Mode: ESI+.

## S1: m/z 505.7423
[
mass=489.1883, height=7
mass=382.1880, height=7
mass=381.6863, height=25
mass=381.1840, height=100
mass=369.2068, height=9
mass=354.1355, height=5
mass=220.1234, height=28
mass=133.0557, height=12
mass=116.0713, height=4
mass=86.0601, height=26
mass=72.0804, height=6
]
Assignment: Low-mass fragments fit 86.0601 C4H8NO+, 72.0804 C4H10N+. Eluted at 3.4 min.

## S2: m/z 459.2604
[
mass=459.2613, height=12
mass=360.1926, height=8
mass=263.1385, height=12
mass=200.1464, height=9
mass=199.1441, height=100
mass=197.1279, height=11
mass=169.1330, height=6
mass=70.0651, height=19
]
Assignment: Low-mass fragments fit 70.0651 C4H8N+. Commonly read as 70.0651 (proline immonium), though other structures fit. Formula candidates: C24H35N4O5+ (90% of fragment height). Eluted at 1.9 min.

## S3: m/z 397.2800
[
mass=395.6604, height=3
mass=200.1473, height=13
mass=199.1439, height=100 C10H19N2O2+
mass=197.1282, height=11 C10H17N2O2+
]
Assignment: Best ion formula, uncertain: C20H37N4O4+. Eluted at 3.3 min.

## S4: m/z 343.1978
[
mass=343.1982, height=93 precursor
mass=327.1749, height=6
mass=326.1715, height=47 C15H24N3O5+ (loss of NH3)
mass=325.1872, height=22 C15H25N4O4+ (loss of H2O)
mass=310.1467, height=7
mass=309.1448, height=45
mass=284.1601, height=7 C13H22N3O4+ (loss of C2H5NO)
mass=267.1360, height=26 C13H19N2O4+ (loss of C2H8N2O)
mass=239.1393, height=52 C12H19N2O3+
mass=230.1600, height=10
mass=229.1551, height=67 C11H21N2O3+
mass=212.1033, height=24 C9H14N3O3+
mass=195.0768, height=9 C9H11N2O3+
mass=184.1089, height=13 C8H14N3O2+
mass=150.0548, height=12 C8H8NO2+
mass=132.1014, height=6 C6H14NO2+
mass=125.0714, height=29 C6H9N2O+
mass=110.0242, height=8 C5H4NO2+
mass=87.0552, height=10 C3H7N2O+
mass=86.0967, height=29 C5H12N+
mass=81.0340, height=7 C5H5O+
mass=70.0655, height=100 C4H8N+
]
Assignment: Tentatively Asn-Pro-Ile, CCC(C)C(NC(=O)C1CCCN1C(=O)C(N)CC(N)=O)C(=O)O or a related isomer (C15H26N4O5, [M+H]+). Eluted at 1.0 min.
Candidates for C15H26N4O5 [M+H]+, with the chance of each: 14% Asn-Pro-Ile, CCC(C)C(NC(=O)C1CCCN1C(=O)C(N)CC(N)=O)C(=O)O; 8% Asn-Pro-Leu, CC(C)CC(NC(=O)C1CCCN1C(=O)C(N)CC(N)=O)C(=O)O; 78% something else

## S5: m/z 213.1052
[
mass=211.1436, height=21
mass=183.1487, height=4
mass=154.0740, height=3
mass=150.1103, height=9
mass=149.1070, height=100 C9H13N2+ (loss of CH4OS)
mass=134.0834, height=16
mass=133.0766, height=4
mass=95.0601, height=3
mass=70.0651, height=4
]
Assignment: Best ion formula, uncertain: C10H17N2OS+. Eluted at 3.6 min.

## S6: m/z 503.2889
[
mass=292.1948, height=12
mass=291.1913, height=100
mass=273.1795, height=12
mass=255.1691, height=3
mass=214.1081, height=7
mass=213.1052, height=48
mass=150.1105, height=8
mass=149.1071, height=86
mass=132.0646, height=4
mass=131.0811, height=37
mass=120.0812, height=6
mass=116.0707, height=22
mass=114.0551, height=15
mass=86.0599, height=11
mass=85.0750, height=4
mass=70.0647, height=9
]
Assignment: Low-mass fragments fit 149.1071 C9H13N2+, 120.0812 C8H10N+, 116.0707 C5H10NO2+, 114.0551 C5H8NO2+, 86.0599 C4H8NO+, 70.0647 C4H8N+. Eluted at 4.2 min.

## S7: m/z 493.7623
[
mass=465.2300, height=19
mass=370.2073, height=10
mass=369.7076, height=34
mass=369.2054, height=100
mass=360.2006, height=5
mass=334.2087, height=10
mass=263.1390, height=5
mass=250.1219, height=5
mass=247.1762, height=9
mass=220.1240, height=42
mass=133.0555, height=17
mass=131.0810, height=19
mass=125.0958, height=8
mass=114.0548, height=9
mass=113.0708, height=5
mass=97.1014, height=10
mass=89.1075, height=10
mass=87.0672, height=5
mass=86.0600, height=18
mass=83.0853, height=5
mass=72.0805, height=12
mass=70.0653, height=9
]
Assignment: Low-mass fragments fit 131.0810 C5H11N2O2+, 114.0548 C5H8NO2+, 113.0708 C5H9N2O+, 97.1014 C7H13+, 89.1075 C4H13N2+, 86.0600 C4H8NO+, 83.0853 C6H11+, 72.0805 C4H10N+, 70.0653 C4H8N+. Eluted at 3.6 min.

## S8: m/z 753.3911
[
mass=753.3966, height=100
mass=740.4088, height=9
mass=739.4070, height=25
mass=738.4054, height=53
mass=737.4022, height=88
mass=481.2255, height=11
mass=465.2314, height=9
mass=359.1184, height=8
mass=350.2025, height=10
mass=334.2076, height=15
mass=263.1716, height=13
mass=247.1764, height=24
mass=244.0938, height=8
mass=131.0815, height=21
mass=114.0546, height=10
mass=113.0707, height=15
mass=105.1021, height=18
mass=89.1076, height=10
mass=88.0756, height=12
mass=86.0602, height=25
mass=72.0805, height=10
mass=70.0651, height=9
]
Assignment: Low-mass fragments fit 113.0707 C5H9N2O+, 105.1021 C4H13N2O+, 89.1076 C4H13N2+, 88.0756 C4H10NO+, 86.0602 C4H8NO+, 72.0805 C4H10N+, 70.0651 C4H8N+. Eluted at 3.4 min.

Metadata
Organism or sample type: Burkholderia cenocepacia
Instrument: impact II
Medium: M9 minimal medium
Strain: K56-2
Method: positive mode, impact II
Extract: C18 SPE
Genotype: wild type
Dataset: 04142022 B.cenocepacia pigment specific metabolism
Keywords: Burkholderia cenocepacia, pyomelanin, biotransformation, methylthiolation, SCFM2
